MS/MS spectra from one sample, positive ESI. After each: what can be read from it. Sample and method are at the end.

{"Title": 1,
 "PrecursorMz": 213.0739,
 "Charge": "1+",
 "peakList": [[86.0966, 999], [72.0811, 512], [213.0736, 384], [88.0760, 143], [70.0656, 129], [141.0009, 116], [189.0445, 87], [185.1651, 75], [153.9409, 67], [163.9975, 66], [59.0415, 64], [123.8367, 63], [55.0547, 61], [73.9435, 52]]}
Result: Low-mass fragments fit 70.0656 C4H8N+, 55.0547 C4H7+. Observed at 0.7 min.

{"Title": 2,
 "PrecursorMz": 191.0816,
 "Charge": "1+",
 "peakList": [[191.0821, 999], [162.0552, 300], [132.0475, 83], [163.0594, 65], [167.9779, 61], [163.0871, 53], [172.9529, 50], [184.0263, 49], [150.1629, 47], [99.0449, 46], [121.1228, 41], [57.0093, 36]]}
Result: Tentative composition C10H11N2O2+. Observed at 0.7 min.
Annotated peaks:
m/z 99.0449 C5H7O2+
m/z 162.0552 C9H8NO2+
m/z 163.0871 C9H11N2O+
m/z 191.0821 C10H11N2O2+ precursor
Possible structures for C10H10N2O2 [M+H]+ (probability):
5-hydroxy-2,4-dimethylphthalazin-1-one, Cc1nn(C)c(=O)c2cccc(O)c12, p=0.07
CNC=C1C(O)=Nc2ccc(O)cc21 (in silico), p=0.04
other, p=0.89

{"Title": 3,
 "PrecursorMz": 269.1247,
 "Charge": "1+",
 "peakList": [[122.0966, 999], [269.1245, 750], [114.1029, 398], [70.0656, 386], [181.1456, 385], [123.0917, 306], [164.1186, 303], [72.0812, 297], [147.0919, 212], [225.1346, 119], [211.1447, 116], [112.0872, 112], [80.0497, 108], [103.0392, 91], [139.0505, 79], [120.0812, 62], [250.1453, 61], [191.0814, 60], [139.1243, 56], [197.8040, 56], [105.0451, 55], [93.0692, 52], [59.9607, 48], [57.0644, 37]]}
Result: Mass differences fit CO2 to 225.1346. Formula candidates: C11H17N4O4+ (87% of fragment height). The first would be C11H16N4O4 as [M+H]+. Assuming C11H17N4O4+: assigned ions: 225.1346 C10H17N4O2+, 191.0814 C10H11N2O2+, 181.1456 C9H17N4+, 164.1186 C9H14N3+, 147.0919 C9H11N2+, 139.0505 C6H7N2O2+, 123.0917 C7H11N2+, 122.0966 C8H12N+, 120.0812 C8H10N+, 114.1029 C5H12N3+, 112.0872 C5H10N3+, 105.0451 C6H5N2+, 103.0392 C4H7O3+, 93.0692 C7H9+, 80.0497 C5H6N+, 72.0812 C4H10N+, 70.0656 C4H8N+. Observed at 0.7 min.

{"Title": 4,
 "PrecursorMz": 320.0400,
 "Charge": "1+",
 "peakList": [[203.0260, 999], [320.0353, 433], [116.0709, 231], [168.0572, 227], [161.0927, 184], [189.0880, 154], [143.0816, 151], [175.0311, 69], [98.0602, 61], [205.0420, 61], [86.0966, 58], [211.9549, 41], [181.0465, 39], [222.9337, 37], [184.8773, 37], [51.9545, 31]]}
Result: Low-mass fragments fit 143.0816 C6H11N2O2+, 116.0709 C5H10NO2+, 98.0602 C5H8NO+, 86.0966 C5H12N+. Observed at 0.7 min.

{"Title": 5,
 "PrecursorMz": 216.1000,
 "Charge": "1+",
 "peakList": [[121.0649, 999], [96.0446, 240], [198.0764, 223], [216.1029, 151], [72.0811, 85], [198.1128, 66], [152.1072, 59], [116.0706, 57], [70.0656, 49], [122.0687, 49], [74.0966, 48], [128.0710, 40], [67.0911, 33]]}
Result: Likely formula C13H13NO2 ([M+H]+, ion C13H14NO2+). Observed at 0.7 min.
Annotated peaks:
m/z 70.0656 C4H8N+
m/z 96.0446 C5H6NO+
m/z 116.0706 C5H10NO2+
m/z 121.0649 C8H9O+
m/z 128.0710 C6H10NO2+
m/z 216.1029 C13H14NO2+ precursor

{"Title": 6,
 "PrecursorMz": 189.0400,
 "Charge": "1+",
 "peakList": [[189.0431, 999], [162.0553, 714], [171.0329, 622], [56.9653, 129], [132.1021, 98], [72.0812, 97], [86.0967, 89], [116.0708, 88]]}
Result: Unknown. Observed at 0.7 min.

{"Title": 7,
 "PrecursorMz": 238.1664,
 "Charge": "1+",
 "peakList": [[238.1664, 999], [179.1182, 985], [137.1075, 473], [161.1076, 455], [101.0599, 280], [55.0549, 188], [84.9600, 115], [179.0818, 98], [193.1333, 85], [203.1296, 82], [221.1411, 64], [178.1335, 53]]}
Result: Tentatively Argvalin, CC(C)c1ncc(CCCN=C(N)N)[nH]c1=O (C11H19N5O, [M+H]+). Observed at 0.7 min.
Annotated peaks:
m/z 55.0549 C4H7+
m/z 137.1075 C8H13N2+
m/z 161.1076 C10H13N2+
m/z 178.1335 C10H16N3+
m/z 179.1182 C10H15N2O+
m/z 203.1296 C11H15N4+
m/z 238.1664 C11H20N5O+ precursor
Possible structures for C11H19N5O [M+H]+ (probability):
Argvalin, CC(C)c1ncc(CCCN=C(N)N)[nH]c1=O, p=0.54
other, p=0.46

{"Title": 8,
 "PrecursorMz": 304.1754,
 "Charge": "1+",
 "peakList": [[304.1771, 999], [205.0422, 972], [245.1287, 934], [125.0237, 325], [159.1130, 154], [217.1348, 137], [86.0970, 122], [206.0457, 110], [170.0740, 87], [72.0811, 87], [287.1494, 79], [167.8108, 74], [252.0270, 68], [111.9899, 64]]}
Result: Tentative composition C15H22N5O2+. A better scan would help confirm this. Observed at 0.7 min.

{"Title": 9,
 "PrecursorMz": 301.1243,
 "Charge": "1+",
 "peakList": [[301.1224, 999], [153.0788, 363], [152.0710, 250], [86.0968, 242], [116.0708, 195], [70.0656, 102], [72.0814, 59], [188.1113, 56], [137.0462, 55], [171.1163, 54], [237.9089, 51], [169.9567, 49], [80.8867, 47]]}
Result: Low-mass fragments fit 171.1163 C13H15+, 137.0462 C5H5N4O+, 86.0968 C5H12N+, 72.0814 C4H10N+, 70.0656 C4H8N+. Often a marker: 86.0968 (leucine or isoleucine immonium), 70.0656 (proline immonium); isomers are possible. Formula candidates: C9H21N2O9+ (66% of fragment height). Observed at 0.8 min.

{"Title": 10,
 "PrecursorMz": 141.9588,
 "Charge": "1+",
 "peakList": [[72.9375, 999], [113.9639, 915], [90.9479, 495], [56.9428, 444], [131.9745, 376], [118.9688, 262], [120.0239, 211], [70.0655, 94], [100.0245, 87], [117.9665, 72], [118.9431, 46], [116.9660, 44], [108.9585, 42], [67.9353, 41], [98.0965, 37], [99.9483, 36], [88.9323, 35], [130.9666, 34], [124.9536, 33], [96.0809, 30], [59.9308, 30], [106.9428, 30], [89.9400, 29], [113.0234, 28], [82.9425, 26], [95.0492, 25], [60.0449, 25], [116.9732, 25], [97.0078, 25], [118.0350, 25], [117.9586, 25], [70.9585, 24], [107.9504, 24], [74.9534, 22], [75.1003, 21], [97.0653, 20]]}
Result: Likely inorganic or metal-containing ion. Observed at 0.8 min.

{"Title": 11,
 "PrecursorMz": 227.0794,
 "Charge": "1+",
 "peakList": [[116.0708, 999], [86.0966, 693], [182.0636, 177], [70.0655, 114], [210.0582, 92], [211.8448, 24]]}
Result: Tentatively Tryptophan, NC(Cc1c[nH]c2ccccc12)C(=O)O (C11H12N2O2, [M+Na]+). Observed at 0.9 min.
Annotated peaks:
m/z 70.0655 C4H8N+
m/z 116.0708 C5H10NO2+
Possible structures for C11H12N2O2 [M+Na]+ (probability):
Tryptophan, NC(Cc1c[nH]c2ccccc12)C(=O)O, p=0.57
other, p=0.43

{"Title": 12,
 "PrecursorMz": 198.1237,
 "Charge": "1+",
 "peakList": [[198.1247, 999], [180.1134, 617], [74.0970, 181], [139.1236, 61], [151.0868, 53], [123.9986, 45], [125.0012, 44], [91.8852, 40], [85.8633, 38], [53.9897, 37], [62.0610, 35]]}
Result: Likely formula C9H15N3O2 ([M+H]+, ion C9H16N3O2+). Observed at 0.9 min.
Annotated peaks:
m/z 62.0610 C2H8NO+
m/z 74.0970 C4H12N+
m/z 139.1236 C8H15N2+
m/z 151.0868 C8H11N2O+
m/z 180.1134 C9H14N3O+
m/z 198.1247 C9H16N3O2+ precursor
Possible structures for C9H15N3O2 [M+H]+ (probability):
CNc1c(C(C)O)c(C)nn(C)c1=O, p=0.10
other, p=0.90

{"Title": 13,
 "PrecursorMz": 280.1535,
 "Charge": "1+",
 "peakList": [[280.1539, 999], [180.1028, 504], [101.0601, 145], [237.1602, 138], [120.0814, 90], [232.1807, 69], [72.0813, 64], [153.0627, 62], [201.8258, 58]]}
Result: Tentative composition C15H22NO4+. A better scan would help confirm this. Observed at 0.9 min.
Annotated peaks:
m/z 72.0813 C4H10N+
m/z 101.0601 C5H9O2+
m/z 120.0814 C8H10N+
m/z 180.1028 C10H14NO2+
m/z 280.1539 C15H22NO4+ precursor

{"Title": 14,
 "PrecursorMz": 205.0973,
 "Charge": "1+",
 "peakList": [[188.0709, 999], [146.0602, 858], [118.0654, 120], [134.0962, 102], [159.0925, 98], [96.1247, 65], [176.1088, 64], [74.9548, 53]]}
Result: [M+H]+ of C11H12N2O2, probably Tryptophan, NC(Cc1c[nH]c2ccccc12)C(=O)O. Observed at 1.1 min.
Annotated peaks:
m/z 118.0654 C8H8N+ (*c1c[nH]c2ccccc12)
m/z 134.0962 C9H12N+
m/z 146.0602 C9H8NO+
m/z 159.0925 C10H11N2+ tryptophan immonium
m/z 188.0709 C11H10NO2+
Possible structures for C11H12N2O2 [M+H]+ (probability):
Tryptophan, NC(Cc1c[nH]c2ccccc12)C(=O)O, p=0.82
other, p=0.18

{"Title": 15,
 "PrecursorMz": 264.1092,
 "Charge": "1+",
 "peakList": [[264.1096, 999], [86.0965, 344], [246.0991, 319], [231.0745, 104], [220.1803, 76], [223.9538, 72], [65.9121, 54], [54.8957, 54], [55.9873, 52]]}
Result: Tentative composition C11H14N5O3+. Observed at 1.1 min.

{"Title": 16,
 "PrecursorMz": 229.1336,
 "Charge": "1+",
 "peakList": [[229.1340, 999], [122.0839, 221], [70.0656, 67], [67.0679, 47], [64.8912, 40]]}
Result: Likely formula C14H16N2O ([M+H]+, ion C14H17N2O+). Observed at 1.6 min.
Annotated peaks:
m/z 70.0656 C4H8N+
m/z 122.0839 C7H10N2+•
m/z 229.1340 C14H17N2O+ precursor

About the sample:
Organism or sample type: Rattus norvegicus
MS platform: Q Exactive
Preparation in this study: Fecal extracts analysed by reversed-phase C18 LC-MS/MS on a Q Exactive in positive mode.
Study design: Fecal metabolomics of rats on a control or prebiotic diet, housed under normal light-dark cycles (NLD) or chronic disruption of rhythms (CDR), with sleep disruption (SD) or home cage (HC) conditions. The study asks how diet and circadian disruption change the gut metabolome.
Treatment: prebiotic diet
Material: feces
Setting: normal light-dark cycle
Dataset: ONR Primary - Rat - fecal
Tags: ONR, Stool, metabolomics, sleep, GNPS
